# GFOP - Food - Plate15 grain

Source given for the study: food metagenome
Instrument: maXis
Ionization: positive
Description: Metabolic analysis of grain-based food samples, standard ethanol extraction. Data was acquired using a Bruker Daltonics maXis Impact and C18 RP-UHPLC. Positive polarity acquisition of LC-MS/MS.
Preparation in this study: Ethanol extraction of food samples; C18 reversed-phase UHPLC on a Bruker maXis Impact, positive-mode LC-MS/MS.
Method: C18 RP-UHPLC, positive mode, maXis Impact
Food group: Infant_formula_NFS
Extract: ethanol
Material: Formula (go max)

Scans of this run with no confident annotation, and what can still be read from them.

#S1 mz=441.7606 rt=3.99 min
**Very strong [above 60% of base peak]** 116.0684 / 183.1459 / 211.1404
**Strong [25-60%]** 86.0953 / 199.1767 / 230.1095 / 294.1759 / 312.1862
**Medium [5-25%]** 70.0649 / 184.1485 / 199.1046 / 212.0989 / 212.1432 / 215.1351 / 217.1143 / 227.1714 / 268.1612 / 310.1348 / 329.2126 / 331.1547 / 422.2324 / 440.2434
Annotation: Small ions: 70.0649 C4H8N+.

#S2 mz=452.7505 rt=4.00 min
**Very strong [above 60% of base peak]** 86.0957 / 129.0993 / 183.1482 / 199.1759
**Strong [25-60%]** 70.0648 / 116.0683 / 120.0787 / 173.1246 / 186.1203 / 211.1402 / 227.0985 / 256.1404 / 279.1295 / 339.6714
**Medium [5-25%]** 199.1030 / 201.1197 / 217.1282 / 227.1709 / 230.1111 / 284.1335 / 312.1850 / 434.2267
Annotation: Small ions: 86.0957 C5H12N+, 70.0648 C4H8N+.

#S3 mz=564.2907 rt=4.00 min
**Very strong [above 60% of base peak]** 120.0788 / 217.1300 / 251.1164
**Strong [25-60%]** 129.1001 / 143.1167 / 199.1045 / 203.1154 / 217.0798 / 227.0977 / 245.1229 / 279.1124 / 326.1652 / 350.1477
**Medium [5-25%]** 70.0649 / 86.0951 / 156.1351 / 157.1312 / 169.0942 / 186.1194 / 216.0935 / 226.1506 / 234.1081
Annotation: Small ions: 70.0649 C4H8N+.

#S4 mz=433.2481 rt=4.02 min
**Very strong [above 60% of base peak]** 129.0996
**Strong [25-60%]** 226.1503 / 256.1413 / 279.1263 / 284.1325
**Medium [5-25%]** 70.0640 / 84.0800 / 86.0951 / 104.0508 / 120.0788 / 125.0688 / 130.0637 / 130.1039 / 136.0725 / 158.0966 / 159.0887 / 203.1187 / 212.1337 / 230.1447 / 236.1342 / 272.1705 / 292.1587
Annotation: Small ions: 158.0966 C11H12N+, 84.0800 C5H10N+.

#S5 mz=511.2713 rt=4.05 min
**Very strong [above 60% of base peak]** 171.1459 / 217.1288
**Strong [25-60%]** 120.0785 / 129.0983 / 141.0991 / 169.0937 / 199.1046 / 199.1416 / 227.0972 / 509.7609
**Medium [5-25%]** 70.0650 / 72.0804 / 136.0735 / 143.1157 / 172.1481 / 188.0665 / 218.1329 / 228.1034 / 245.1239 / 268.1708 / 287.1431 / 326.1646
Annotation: Small ions: 72.0804 C4H10N+, 70.0650 C4H8N+.

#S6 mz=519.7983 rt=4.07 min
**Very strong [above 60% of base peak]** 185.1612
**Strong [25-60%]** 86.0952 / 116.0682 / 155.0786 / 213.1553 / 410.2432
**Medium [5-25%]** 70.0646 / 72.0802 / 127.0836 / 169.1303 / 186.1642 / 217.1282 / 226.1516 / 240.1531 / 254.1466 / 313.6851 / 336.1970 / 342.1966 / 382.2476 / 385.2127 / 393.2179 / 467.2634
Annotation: Small ions: 72.0802 C4H10N+, 70.0646 C4H8N+.

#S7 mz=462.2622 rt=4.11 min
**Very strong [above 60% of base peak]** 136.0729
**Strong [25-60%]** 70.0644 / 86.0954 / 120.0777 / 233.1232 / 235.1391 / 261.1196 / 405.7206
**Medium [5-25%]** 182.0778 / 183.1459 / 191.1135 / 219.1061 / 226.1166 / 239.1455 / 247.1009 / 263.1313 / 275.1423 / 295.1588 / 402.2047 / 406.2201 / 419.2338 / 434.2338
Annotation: Small ions: 70.0644 C4H8N+.

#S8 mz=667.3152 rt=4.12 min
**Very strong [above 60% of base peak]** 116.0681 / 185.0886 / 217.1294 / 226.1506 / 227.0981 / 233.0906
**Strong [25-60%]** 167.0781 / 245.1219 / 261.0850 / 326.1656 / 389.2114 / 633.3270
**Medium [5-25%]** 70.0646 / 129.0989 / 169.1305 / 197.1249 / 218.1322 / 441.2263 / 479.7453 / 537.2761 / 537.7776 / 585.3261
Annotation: Neutral losses: H2S to 633.3270. Small ions: 70.0646 C4H8N+.

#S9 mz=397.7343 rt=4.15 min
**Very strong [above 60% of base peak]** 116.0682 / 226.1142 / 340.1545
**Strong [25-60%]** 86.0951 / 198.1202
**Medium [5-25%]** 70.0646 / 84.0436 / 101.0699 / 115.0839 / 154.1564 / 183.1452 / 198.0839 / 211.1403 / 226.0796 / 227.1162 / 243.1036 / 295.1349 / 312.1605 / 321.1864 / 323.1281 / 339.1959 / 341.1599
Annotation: Small ions: 84.0436 C4H6NO+, 70.0646 C4H8N+.

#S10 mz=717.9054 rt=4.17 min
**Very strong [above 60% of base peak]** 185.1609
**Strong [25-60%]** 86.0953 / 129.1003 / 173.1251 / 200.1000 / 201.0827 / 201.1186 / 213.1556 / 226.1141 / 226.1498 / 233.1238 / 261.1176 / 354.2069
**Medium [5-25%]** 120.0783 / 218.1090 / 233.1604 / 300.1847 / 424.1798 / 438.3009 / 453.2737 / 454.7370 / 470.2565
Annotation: Unassigned.

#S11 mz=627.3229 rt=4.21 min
**Very strong [above 60% of base peak]** 136.0722 [C3H10N3O3+] / 185.1604 / 213.1545 / 270.1135 [C16H16NO3+]
**Strong [25-60%]** 217.1282 / 245.1221 [C7H15N7O3+•] / 337.2169 [C23H29O2+] / 521.2485
**Medium [5-25%]** 86.0945 / 110.0689 / 120.0774 / 155.0775 / 233.1231 / 261.1187 [C9H17N4O5+] / 317.6620 / 365.2122 [C24H29O3+] / 439.7201 / 474.2695 / 480.2475 / 502.2687 / 521.7501 / 537.2648
Annotation: Likely formula C30H42N8O7 ([M+H]+, ion C30H43N8O7+).

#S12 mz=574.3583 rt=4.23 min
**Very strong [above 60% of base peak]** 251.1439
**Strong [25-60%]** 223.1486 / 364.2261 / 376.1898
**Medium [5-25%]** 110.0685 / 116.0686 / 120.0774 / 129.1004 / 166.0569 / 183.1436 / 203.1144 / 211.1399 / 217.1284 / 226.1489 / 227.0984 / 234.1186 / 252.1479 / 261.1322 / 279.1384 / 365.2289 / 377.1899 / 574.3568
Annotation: No annotation.

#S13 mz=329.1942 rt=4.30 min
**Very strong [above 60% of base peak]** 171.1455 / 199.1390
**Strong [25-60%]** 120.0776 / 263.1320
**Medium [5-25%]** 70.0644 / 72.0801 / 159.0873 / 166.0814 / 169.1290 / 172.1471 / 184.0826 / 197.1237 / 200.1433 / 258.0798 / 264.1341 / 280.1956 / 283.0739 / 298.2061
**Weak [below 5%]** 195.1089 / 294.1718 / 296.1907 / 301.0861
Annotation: Small ions: 72.0801 C4H10N+, 70.0644 C4H8N+.

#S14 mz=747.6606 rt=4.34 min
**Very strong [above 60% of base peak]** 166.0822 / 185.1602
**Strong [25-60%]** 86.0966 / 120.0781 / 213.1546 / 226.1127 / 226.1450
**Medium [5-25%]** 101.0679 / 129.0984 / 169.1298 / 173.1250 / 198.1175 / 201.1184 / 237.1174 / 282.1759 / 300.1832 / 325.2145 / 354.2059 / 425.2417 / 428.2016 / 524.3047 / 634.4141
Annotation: Small ions: 86.0966 C5H12N+.

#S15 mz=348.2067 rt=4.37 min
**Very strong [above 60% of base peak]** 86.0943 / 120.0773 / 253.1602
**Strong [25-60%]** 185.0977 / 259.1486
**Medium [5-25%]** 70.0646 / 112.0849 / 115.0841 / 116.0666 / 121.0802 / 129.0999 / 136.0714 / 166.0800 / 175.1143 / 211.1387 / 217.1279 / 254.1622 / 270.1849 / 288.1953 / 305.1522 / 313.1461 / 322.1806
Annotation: Small ions: 70.0646 C4H8N+.

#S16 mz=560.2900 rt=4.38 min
**Very strong [above 60% of base peak]** 120.0770 / 219.1439 [C8H19N4O3+]
**Strong [25-60%]** 217.1266 [C11H21O2S+]
**Medium [5-25%]** 70.0647 [C4H8N+] / 86.0948 / 121.0820 / 129.0984 / 136.0732 / 141.0990 / 143.1119 / 169.0928 / 185.1599 / 199.1044 [C4H15N4O5+] / 203.1185 [C12H15N2O+] / 218.1326 / 220.1456 / 227.0971 / 245.1222 [C15H19NS+•] / 247.1385 [C15H21NS+•] / 326.1616 [C17H20N5O2+] / 509.7540 / 510.2606
Annotation: Ion formula probably C28H42N5O5S+.

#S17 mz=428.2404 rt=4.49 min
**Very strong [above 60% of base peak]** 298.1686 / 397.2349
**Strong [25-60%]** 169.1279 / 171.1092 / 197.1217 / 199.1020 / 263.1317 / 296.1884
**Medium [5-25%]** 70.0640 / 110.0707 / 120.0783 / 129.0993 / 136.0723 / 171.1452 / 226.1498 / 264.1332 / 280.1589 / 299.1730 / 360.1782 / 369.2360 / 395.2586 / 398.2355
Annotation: Neutral losses: C5H8 to 360.1782. Small ions: 110.0707 C5H8N3+.

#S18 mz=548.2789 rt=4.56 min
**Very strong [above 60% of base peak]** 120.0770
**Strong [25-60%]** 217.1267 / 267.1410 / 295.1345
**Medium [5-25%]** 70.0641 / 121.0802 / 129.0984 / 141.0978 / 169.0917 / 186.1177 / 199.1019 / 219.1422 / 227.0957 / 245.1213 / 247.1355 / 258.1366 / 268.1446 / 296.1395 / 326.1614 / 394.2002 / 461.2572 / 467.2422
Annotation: Ranked ion formulas (unconfirmed): C28H42N3O6S+ (91% of fragment height).

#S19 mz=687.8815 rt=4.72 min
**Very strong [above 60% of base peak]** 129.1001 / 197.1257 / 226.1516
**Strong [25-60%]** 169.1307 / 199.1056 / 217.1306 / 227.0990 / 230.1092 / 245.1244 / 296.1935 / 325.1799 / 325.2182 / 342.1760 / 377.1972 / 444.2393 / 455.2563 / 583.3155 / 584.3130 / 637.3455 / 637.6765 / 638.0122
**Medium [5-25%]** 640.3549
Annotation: No confident match or formula.

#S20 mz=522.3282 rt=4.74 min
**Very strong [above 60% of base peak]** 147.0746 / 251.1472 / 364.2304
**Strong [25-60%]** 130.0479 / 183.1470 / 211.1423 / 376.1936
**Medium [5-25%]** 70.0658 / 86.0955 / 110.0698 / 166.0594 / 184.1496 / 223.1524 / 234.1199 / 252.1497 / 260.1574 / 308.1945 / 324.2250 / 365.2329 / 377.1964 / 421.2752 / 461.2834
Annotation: Small ions: 70.0658 C4H8N+.

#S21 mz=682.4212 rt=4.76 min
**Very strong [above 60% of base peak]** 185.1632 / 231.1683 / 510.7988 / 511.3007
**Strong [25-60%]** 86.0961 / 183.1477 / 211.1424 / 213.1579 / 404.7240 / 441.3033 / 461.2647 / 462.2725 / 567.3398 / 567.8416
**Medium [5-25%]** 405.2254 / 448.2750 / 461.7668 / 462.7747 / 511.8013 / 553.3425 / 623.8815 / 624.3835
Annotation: Small ions: 86.0961 C5H12N+.

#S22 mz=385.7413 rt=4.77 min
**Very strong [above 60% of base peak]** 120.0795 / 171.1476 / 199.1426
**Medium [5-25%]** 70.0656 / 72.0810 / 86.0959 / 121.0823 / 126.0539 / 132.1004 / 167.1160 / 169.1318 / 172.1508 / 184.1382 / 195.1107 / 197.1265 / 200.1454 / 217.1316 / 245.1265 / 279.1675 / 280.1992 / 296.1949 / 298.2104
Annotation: Small ions: 86.0959 C5H12N+, 72.0810 C4H10N+, 70.0656 C4H8N+.
